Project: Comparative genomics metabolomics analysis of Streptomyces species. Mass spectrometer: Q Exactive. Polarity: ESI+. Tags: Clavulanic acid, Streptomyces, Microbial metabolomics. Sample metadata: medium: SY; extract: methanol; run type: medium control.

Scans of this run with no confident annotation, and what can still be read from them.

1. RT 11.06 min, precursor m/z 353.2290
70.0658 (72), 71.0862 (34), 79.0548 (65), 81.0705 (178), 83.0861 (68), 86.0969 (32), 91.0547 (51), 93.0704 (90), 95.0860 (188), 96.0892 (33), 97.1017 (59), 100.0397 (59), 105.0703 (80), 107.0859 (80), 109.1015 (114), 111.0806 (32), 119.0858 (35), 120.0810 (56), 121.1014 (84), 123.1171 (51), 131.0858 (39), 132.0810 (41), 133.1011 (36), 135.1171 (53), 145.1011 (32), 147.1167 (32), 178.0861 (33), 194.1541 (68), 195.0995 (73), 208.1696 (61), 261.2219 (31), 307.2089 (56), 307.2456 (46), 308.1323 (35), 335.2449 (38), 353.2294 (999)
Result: By mass alone: 147.1167 C11H15+, 145.1011 C11H13+, 135.1171 C10H15+, 133.1011 C10H13+, 132.0810 C9H10N+, 131.0858 C10H11+, 123.1171 C9H15+, 121.1014 C9H13+, 120.0810 C8H10N+, 119.0858 C9H11+, 111.0806 C7H11O+, 109.1015 C8H13+, 107.0859 C8H11+, 105.0703 C8H9+, 100.0397 C4H6NO2+, 97.1017 C7H13+, 95.0860 C7H11+, 93.0704 C7H9+, 91.0547 C7H7+, 86.0969 C5H12N+, 83.0861 C6H11+, 81.0705 C6H9+, 79.0548 C6H7+, 71.0862 C5H11+, 70.0658 C4H8N+. Often a marker: 120.0810 (phenylalanine immonium), 91.0547 (benzyl or tropylium), 70.0658 (proline immonium); isomers are possible.

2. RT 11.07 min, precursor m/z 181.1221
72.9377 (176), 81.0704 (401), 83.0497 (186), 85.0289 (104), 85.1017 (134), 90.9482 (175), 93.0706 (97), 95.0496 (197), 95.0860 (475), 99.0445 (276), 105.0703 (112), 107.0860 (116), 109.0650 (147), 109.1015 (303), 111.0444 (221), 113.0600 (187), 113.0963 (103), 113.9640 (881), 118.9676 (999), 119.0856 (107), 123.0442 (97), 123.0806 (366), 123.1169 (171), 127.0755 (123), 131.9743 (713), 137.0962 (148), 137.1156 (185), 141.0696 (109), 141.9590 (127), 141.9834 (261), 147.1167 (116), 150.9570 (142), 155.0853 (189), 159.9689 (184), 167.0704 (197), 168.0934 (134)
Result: The ion is C11H17O2+. Some main peaks are unassigned, so the spectrum may be mixed.

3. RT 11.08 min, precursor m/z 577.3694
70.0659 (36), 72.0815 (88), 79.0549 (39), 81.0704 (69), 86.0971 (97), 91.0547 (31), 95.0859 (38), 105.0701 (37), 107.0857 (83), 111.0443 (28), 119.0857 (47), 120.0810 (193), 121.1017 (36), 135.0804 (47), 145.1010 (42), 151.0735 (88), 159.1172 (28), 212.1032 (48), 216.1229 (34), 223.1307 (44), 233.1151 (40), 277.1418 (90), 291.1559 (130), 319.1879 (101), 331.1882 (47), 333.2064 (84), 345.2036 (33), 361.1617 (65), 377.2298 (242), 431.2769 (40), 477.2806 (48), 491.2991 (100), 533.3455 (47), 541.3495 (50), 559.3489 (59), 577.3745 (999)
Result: Losses from the precursor: 2 H2O to 541.3495. By mass alone: 159.1172 C12H15+, 145.1010 C11H13+, 135.0804 C9H11O+, 121.1017 C9H13+, 120.0810 C8H10N+, 119.0857 C9H11+, 111.0443 C6H7O2+, 107.0857 C8H11+, 105.0701 C8H9+, 95.0859 C7H11+, 91.0547 C7H7+, 86.0971 C5H12N+, 81.0704 C6H9+, 79.0549 C6H7+, 72.0815 C4H10N+, 70.0659 C4H8N+. Often a marker: 120.0810 (phenylalanine immonium), 86.0971 (leucine or isoleucine immonium), 70.0659 (proline immonium); isomers are possible.

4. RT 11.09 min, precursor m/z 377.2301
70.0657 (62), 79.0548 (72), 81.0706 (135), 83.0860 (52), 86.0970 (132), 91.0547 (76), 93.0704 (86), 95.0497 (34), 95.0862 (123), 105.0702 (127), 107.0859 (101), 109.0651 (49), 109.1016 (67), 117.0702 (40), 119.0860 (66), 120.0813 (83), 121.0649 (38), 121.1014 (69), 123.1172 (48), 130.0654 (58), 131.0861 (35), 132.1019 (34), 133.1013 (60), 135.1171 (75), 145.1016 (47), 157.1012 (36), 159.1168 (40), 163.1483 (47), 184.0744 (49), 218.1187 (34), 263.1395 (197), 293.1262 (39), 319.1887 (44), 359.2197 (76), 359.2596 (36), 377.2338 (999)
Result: Losses from the precursor: H2O to 359.2197. By mass alone: 163.1483 C12H19+, 159.1168 C12H15+, 157.1012 C12H13+, 145.1016 C11H13+, 135.1171 C10H15+, 133.1013 C10H13+, 132.1019 C6H14NO2+, 131.0861 C10H11+, 130.0654 C9H8N+, 123.1172 C9H15+, 121.1014 C9H13+, 121.0649 C8H9O+, 120.0813 C8H10N+, 119.0860 C9H11+, 117.0702 C9H9+, 109.1016 C8H13+, 109.0651 C7H9O+, 107.0859 C8H11+, 105.0702 C8H9+, 95.0862 C7H11+, 95.0497 C6H7O+, 93.0704 C7H9+, 91.0547 C7H7+, 86.0970 C5H12N+, 83.0860 C6H11+, 81.0706 C6H9+, 79.0548 C6H7+, 70.0657 C4H8N+. Often a marker: 130.0654 (indole methylene), 120.0813 (phenylalanine immonium), 91.0547 (benzyl or tropylium); isomers are possible.

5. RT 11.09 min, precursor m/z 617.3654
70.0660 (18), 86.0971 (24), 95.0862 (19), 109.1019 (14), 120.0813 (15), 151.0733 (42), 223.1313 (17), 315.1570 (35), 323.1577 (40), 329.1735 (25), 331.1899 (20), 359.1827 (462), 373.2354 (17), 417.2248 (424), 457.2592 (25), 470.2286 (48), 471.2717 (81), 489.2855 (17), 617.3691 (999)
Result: Best ion formula, uncertain: C33H54NaO9+.
Assigned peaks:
  617.3691 C33H54NaO9+ precursor
  471.2717 C26H40NaO6+ (C7H14O3 lost)
  417.2248 C22H34NaO6+
  359.1827 C19H28NaO5+
  329.1735 C18H26NaO4+
  315.1570 C17H24NaO4+
  151.0733 C7H12NaO2+
  95.0862 C7H11+

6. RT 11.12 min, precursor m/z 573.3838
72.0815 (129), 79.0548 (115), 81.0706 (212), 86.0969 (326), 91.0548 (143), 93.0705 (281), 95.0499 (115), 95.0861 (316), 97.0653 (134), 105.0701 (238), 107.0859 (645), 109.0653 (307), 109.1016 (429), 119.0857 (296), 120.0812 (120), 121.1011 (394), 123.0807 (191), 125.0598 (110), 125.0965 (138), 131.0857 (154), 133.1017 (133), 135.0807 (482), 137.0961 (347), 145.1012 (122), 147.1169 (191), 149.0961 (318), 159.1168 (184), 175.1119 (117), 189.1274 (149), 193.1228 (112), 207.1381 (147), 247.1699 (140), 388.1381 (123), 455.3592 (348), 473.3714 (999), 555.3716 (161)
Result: By mass alone: 159.1168 C12H15+, 149.0961 C10H13O+, 147.1169 C11H15+, 145.1012 C11H13+, 137.0961 C9H13O+, 135.0807 C9H11O+, 133.1017 C10H13+, 131.0857 C10H11+, 125.0965 C8H13O+, 125.0598 C7H9O2+, 123.0807 C8H11O+, 121.1011 C9H13+, 120.0812 C8H10N+, 119.0857 C9H11+, 109.1016 C8H13+, 109.0653 C7H9O+, 107.0859 C8H11+, 105.0701 C8H9+, 97.0653 C6H9O+, 95.0861 C7H11+, 95.0499 C6H7O+, 93.0705 C7H9+, 91.0548 C7H7+, 86.0969 C5H12N+, 81.0706 C6H9+, 79.0548 C6H7+, 72.0815 C4H10N+. Often a marker: 86.0969 (leucine or isoleucine immonium); isomers are possible.

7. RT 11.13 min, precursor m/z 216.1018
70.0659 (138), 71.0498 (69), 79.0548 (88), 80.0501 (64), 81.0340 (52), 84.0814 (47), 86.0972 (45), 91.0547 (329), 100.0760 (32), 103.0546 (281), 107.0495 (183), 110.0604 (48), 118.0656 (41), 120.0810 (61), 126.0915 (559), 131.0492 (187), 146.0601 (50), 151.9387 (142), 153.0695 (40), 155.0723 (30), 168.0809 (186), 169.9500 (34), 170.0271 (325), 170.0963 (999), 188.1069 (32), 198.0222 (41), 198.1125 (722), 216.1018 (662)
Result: Ion C13H14NO2+, likely [M+H]+ of C13H13NO2; structure open. The call may need more than this one scan.
Assigned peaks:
  216.1018 C13H14NO2+ precursor
  170.0963 C12H12N+ (CH2O2 lost)
  168.0809 C12H10N+ (CH4O2 lost)
  153.0695 C12H9+ (CH5NO2 lost)
  146.0601 C9H8NO+ (C4H6O lost)
  131.0492 C9H7O+ (C4H7NO lost)
  120.0810 C8H10N+ (C5H4O2 lost)
  118.0656 C8H8N+ (C5H6O2 lost)
  110.0604 C6H8NO+ (C7H6O lost)
  107.0495 C7H7O+ (C6H7NO lost)
  103.0546 C8H7+ (C5H7NO2 lost)
  91.0547 C7H7+ (C6H7NO2 lost)
  84.0814 C5H10N+ (C8H4O2 lost)
  81.0340 C5H5O+ (C8H9NO lost)
  80.0501 C5H6N+ (C8H8O2 lost)
  79.0548 C6H7+ (C7H7NO2 lost)
  71.0498 C4H7O+ (C9H7NO lost)
  70.0659 C4H8N+ (C9H6O2 lost)
Ranked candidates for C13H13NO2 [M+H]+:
  3-phenyl-2-pyrrolylpropanoic acid, O=C(O)C(Cc1ccccc1)n1cccc1 0.51
  other 0.49

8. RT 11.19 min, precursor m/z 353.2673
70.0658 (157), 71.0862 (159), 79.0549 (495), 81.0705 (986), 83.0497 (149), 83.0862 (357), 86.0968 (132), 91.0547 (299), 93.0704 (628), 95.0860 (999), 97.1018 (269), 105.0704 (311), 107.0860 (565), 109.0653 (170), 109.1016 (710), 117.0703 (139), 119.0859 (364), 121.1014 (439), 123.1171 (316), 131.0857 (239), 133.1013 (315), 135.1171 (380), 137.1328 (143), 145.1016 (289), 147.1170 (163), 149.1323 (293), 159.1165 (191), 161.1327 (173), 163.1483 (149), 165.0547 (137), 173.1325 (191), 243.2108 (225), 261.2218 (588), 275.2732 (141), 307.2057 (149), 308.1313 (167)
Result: By mass alone: 163.1483 C12H19+, 161.1327 C12H17+, 149.1323 C11H17+, 147.1170 C11H15+, 145.1016 C11H13+, 137.1328 C10H17+, 135.1171 C10H15+, 133.1013 C10H13+, 131.0857 C10H11+, 123.1171 C9H15+, 121.1014 C9H13+, 119.0859 C9H11+, 117.0703 C9H9+, 109.1016 C8H13+, 109.0653 C7H9O+, 107.0860 C8H11+, 105.0704 C8H9+, 97.1018 C7H13+, 95.0860 C7H11+, 93.0704 C7H9+, 91.0547 C7H7+, 86.0968 C5H12N+, 83.0862 C6H11+, 83.0497 C5H7O+, 81.0705 C6H9+, 79.0549 C6H7+, 71.0862 C5H11+, 70.0658 C4H8N+. Often a marker: 91.0547 (benzyl or tropylium), 70.0658 (proline immonium); isomers are possible.

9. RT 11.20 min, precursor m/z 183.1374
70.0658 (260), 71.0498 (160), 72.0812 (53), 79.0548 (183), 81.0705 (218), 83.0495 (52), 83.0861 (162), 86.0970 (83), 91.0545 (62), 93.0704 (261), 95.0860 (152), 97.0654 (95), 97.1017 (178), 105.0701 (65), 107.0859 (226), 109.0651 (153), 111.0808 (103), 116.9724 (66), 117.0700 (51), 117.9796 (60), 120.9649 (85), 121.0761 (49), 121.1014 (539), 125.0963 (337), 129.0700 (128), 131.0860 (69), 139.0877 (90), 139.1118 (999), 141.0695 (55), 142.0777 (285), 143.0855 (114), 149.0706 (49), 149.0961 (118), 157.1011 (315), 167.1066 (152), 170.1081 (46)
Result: By mass alone: 139.1118 C9H15O+, 125.0963 C8H13O+, 121.1014 C9H13+, 111.0808 C7H11O+, 109.0651 C7H9O+, 107.0859 C8H11+, 97.1017 C7H13+, 97.0654 C6H9O+, 95.0860 C7H11+, 93.0704 C7H9+, 83.0861 C6H11+, 83.0495 C5H7O+, 81.0705 C6H9+, 79.0548 C6H7+, 71.0498 C4H7O+.

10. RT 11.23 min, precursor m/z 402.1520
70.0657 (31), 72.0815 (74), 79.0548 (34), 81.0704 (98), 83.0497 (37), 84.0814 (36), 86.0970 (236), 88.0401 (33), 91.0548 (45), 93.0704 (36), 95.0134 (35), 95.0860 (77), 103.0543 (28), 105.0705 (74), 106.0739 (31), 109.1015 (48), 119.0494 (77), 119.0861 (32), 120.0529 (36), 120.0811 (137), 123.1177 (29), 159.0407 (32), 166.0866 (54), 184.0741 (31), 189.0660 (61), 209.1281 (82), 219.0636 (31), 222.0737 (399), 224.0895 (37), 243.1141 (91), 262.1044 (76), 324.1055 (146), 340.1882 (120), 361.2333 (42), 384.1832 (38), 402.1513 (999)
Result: Best ion formula, uncertain: C19H25NNaO7+. Another ion of the same compound would help confirm this.
Assigned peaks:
  402.1513 C19H25NNaO7+ precursor
  324.1055 C13H19NNaO7+ (C6H6 lost)
  262.1044 C12H17NNaO4+ (C7H8O3 lost)
  224.0895 C9H15NNaO4+ (C10H10O3 lost)
  222.0737 C9H13NNaO4+ (C10H12O3 lost)
  219.0636 C10H12NaO4+ (C9H13NO3 lost)
  184.0741 C10H11NNaO+
  166.0866 C9H12NO2+
  123.1177 C9H15+
  120.0811 C8H10N+
  119.0861 C9H11+
  119.0494 C8H7O+
  109.1015 C8H13+
  105.0705 C8H9+
  103.0543 C8H7+
  95.0860 C7H11+
  95.0134 C5H3O2+
  93.0704 C7H9+
  91.0548 C7H7+
  88.0401 C3H6NO2+
  86.0970 C5H12N+
  84.0814 C5H10N+
  83.0497 C5H7O+
  81.0704 C6H9+
  79.0548 C6H7+
  72.0815 C4H10N+
  70.0657 C4H8N+

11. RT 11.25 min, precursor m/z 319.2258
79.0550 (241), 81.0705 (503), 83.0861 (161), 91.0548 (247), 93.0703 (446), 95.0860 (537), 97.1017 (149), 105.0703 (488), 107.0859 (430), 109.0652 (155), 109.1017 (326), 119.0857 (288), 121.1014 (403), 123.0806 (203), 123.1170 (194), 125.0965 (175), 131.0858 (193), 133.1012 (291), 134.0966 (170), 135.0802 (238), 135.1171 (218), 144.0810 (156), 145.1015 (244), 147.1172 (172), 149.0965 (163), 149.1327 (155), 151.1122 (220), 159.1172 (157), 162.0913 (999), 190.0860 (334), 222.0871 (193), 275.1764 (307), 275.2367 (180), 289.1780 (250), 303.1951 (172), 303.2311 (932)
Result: Losses from the precursor: CO2 to 275.2367. By mass alone: 159.1172 C12H15+, 151.1122 C10H15O+, 149.1327 C11H17+, 149.0965 C10H13O+, 147.1172 C11H15+, 145.1015 C11H13+, 135.1171 C10H15+, 133.1012 C10H13+, 131.0858 C10H11+, 125.0965 C8H13O+, 123.1170 C9H15+, 123.0806 C8H11O+, 121.1014 C9H13+, 119.0857 C9H11+, 109.1017 C8H13+, 109.0652 C7H9O+, 107.0859 C8H11+, 105.0703 C8H9+, 97.1017 C7H13+, 95.0860 C7H11+, 93.0703 C7H9+, 91.0548 C7H7+, 83.0861 C6H11+, 81.0705 C6H9+, 79.0550 C6H7+. Often a marker: 91.0548 (benzyl or tropylium); isomers are possible.

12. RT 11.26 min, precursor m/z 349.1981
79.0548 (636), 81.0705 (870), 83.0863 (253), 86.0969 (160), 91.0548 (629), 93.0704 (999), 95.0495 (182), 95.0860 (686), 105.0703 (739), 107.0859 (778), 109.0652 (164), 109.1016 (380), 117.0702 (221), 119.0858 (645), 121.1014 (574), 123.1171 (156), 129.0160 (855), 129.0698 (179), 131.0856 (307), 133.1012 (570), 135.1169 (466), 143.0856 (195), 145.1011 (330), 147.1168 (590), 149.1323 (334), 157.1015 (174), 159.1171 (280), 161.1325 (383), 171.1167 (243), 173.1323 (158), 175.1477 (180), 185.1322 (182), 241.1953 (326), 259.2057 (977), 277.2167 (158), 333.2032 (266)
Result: By mass alone: 173.1323 C13H17+, 171.1167 C13H15+, 161.1325 C12H17+, 159.1171 C12H15+, 157.1015 C12H13+, 149.1323 C11H17+, 147.1168 C11H15+, 145.1011 C11H13+, 143.0856 C11H11+, 135.1169 C10H15+, 133.1012 C10H13+, 131.0856 C10H11+, 129.0698 C10H9+, 123.1171 C9H15+, 121.1014 C9H13+, 119.0858 C9H11+, 117.0702 C9H9+, 109.1016 C8H13+, 109.0652 C7H9O+, 107.0859 C8H11+, 105.0703 C8H9+, 95.0860 C7H11+, 95.0495 C6H7O+, 93.0704 C7H9+, 91.0548 C7H7+, 86.0969 C5H12N+, 83.0863 C6H11+, 81.0705 C6H9+, 79.0548 C6H7+. Often a marker: 91.0548 (benzyl or tropylium), 86.0969 (leucine or isoleucine immonium); isomers are possible.

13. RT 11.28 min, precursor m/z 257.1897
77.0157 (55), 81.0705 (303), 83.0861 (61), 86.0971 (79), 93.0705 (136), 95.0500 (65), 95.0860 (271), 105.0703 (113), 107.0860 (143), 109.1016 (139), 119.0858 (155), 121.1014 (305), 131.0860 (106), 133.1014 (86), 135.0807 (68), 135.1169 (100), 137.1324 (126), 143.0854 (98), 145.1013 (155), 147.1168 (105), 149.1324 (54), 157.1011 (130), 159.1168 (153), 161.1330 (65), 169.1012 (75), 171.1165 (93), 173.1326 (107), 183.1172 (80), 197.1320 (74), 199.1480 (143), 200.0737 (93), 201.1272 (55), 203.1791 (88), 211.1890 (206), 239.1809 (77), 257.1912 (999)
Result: Losses from the precursor: H2O to 239.1809, C4H8 to 201.1272. By mass alone: 173.1326 C13H17+, 171.1165 C13H15+, 169.1012 C13H13+, 161.1330 C12H17+, 159.1168 C12H15+, 157.1011 C12H13+, 149.1324 C11H17+, 147.1168 C11H15+, 145.1013 C11H13+, 143.0854 C11H11+, 137.1324 C10H17+, 135.1169 C10H15+, 135.0807 C9H11O+, 133.1014 C10H13+, 131.0860 C10H11+, 121.1014 C9H13+, 119.0858 C9H11+, 109.1016 C8H13+, 107.0860 C8H11+, 105.0703 C8H9+, 95.0860 C7H11+, 93.0705 C7H9+, 83.0861 C6H11+, 81.0705 C6H9+.

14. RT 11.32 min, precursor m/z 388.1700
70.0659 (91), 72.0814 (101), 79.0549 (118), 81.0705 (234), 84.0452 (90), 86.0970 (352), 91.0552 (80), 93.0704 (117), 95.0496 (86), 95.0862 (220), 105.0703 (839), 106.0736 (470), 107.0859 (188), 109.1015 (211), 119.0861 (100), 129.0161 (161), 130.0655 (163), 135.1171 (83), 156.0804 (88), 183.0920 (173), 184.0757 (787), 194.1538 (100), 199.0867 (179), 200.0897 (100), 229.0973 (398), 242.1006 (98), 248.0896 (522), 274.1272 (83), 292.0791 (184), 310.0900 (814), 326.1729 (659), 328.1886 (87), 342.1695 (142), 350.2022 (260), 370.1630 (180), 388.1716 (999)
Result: By mass alone: 156.0804 C11H10N+, 135.1171 C10H15+, 130.0655 C9H8N+, 119.0861 C9H11+, 109.1015 C8H13+, 107.0859 C8H11+, 105.0703 C8H9+, 95.0862 C7H11+, 95.0496 C6H7O+, 93.0704 C7H9+, 86.0970 C5H12N+, 81.0705 C6H9+, 79.0549 C6H7+, 72.0814 C4H10N+, 70.0659 C4H8N+. Often a marker: 130.0655 (indole methylene); isomers are possible.

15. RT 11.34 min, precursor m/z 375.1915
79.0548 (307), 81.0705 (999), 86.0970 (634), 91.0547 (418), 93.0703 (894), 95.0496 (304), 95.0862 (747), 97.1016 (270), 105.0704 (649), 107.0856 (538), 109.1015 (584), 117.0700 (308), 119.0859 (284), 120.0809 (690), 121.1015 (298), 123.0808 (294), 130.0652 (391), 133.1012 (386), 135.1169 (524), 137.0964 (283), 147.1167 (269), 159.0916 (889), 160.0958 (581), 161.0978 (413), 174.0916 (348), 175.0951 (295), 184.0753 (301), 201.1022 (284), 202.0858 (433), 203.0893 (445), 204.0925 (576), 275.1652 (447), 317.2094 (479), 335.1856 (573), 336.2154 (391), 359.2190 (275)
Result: By mass alone: 159.0916 C10H11N2+, 147.1167 C11H15+, 137.0964 C9H13O+, 135.1169 C10H15+, 133.1012 C10H13+, 130.0652 C9H8N+, 123.0808 C8H11O+, 121.1015 C9H13+, 120.0809 C8H10N+, 119.0859 C9H11+, 117.0700 C9H9+, 109.1015 C8H13+, 107.0856 C8H11+, 105.0704 C8H9+, 97.1016 C7H13+, 95.0862 C7H11+, 95.0496 C6H7O+, 93.0703 C7H9+, 91.0547 C7H7+, 86.0970 C5H12N+, 81.0705 C6H9+, 79.0548 C6H7+. Often a marker: 159.0916 (tryptophan immonium), 130.0652 (indole methylene), 120.0809 (phenylalanine immonium); isomers are possible.

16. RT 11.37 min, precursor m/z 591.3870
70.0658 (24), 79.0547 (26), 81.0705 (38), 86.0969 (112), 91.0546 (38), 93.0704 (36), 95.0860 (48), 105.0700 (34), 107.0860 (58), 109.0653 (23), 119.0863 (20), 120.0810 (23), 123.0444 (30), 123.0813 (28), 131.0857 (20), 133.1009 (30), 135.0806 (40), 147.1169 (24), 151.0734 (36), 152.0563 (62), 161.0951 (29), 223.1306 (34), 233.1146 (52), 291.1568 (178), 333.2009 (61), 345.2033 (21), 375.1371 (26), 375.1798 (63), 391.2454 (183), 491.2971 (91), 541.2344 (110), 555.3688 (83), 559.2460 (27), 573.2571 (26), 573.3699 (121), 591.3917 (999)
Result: Losses from the precursor: 2 H2O to 555.3688. By mass alone: 147.1169 C11H15+, 135.0806 C9H11O+, 133.1009 C10H13+, 131.0857 C10H11+, 123.0813 C8H11O+, 123.0444 C7H7O2+, 120.0810 C8H10N+, 119.0863 C9H11+, 109.0653 C7H9O+, 107.0860 C8H11+, 105.0700 C8H9+, 95.0860 C7H11+, 93.0704 C7H9+, 91.0546 C7H7+, 86.0969 C5H12N+, 81.0705 C6H9+, 79.0547 C6H7+, 70.0658 C4H8N+. Often a marker: 91.0546 (benzyl or tropylium), 86.0969 (leucine or isoleucine immonium); isomers are possible.
